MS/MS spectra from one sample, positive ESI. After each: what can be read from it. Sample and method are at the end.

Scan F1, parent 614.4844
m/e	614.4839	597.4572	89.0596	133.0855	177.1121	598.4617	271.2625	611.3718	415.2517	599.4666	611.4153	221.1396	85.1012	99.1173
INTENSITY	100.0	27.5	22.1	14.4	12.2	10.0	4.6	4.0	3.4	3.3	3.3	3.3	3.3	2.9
label	precursor	C31H65O10+ (NH3 lost)	C4H9O2+	C6H13O3+	-	-	C17H35O2+	-	C18H39O10+ (C13H29N lost)	-	-	C13H19NO2+•	C6H13+	C7H15+
Annotation?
Tentatively CCCCCCCCCCCCCOCCOCCOCCOCCOCCOCCOCCOCCOCCO or a related isomer (C31H64O10, [M+NH4]+). Class: Organooxygen compounds. (p = 0.51). It comes off at 7.0 min.
Candidates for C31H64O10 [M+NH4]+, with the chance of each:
  CCCCCCCCCCCCCOCCOCCOCCOCCOCCOCCOCCOCCOCCO 0.37
  CC(C)CCCCCCCCCCOCCOCCOCCOCCOCCOCCOCCOCCOCCO 0.06
  CCCCCCCCCCC(C)COCCOCCOCCOCCOCCOCCOCCOCCOCCO 0.04
  none of these 0.53

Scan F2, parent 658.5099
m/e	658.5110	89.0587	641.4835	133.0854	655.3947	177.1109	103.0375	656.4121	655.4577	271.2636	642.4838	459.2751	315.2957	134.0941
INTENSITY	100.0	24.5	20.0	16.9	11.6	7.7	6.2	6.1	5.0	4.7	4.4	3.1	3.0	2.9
label	precursor	C4H9O2+	C33H69O11+ (NH3 lost)	C6H13O3+	-	-	-	-	-	C17H35O2+	-	-	-	-
Which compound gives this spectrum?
Tentatively C13-Alcohol-10-ethoxylate, CCCCCCCCCCCCCOCCOCCOCCOCCOCCOCCOCCOCCOCCOCCO or a related isomer (C33H68O11, [M+NH4]+). (p = 0.51). It comes off at 6.9 min.
Candidates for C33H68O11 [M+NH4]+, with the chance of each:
  C13-Alcohol-10-ethoxylate, CCCCCCCCCCCCCOCCOCCOCCOCCOCCOCCOCCOCCOCCOCCO 0.38
  CC(C)CCCCCCCCCCOCCOCCOCCOCCOCCOCCOCCOCCOCCOCCO 0.03
  none of these 0.59

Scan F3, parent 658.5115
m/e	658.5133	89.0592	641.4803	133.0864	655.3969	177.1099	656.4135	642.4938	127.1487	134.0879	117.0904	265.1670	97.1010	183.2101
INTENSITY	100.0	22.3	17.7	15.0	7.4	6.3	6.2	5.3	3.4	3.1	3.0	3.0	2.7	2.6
label	precursor	C4H9O2+	C33H69O11+ (NH3 lost)	C6H13O3+	-	-	-	-	C9H19+	-	C6H13O2+	C15H23NO3+•	C7H13+	C13H27+
Annotation?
Tentatively C13-Alcohol-10-ethoxylate, CCCCCCCCCCCCCOCCOCCOCCOCCOCCOCCOCCOCCOCCOCCO or a related isomer (C33H68O11, [M+NH4]+). Class: Organooxygen compounds. (p = 0.51). It comes off at 7.0 min.
Candidates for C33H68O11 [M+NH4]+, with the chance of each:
  C13-Alcohol-10-ethoxylate, CCCCCCCCCCCCCOCCOCCOCCOCCOCCOCCOCCOCCOCCOCCO 0.38
  CC(C)CCCCCCCCCCOCCOCCOCCOCCOCCOCCOCCOCCOCCOCCO 0.03
  none of these 0.59

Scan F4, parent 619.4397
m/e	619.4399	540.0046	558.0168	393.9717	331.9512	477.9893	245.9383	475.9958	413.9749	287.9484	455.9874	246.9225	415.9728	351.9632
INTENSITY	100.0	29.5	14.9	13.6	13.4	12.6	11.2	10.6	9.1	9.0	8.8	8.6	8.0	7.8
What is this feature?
Best ion formula, uncertain: C31H64NaO10+. This ion alone may not settle the call. Some main peaks are unassigned, so the spectrum may be mixed. It comes off at 7.0 min.

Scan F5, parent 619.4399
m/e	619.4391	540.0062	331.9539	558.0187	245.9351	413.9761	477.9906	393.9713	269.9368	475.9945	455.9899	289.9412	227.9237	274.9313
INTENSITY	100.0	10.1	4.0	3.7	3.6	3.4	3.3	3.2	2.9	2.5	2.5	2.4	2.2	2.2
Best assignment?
Best ion formula, uncertain: C31H64NaO10+. This ion alone may not settle the call. It comes off at 7.0 min.

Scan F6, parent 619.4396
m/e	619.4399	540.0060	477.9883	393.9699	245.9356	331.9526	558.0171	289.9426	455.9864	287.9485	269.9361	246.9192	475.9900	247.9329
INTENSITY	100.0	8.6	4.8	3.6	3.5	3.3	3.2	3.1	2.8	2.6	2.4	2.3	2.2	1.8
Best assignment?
Best ion formula, uncertain: C31H64NaO10+. This ion alone may not settle the call. It comes off at 7.0 min.

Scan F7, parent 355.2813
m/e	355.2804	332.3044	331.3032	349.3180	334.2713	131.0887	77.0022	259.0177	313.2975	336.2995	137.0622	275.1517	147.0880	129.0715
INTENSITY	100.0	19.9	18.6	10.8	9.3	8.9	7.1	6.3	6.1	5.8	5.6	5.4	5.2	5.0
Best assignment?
Composition C19H40NaO4+; not identified further. This ion alone may not settle the call. It comes off at 7.1 min.

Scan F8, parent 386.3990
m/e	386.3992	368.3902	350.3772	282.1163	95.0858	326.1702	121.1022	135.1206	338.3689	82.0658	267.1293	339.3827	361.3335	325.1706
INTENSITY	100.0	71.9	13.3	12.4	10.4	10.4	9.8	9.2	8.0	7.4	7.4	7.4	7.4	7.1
label	precursor	C24H50NO+ (H2O lost)	C24H48N+ (2 H2O lost)	-	C7H11+	-	-	-	-	C5H8N+	-	-	-	-
Annotation?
Best ion formula, uncertain: C24H52NO2+. (p = 0.87). It comes off at 7.2 min.

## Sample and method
Organism or sample type: Homo sapiens
Acquired on: maXis impact HD
This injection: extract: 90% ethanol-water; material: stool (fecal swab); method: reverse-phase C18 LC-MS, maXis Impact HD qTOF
Title: American Gut Phase 1 - Metabolomics
Tags: human, stool, fecal, metabolome
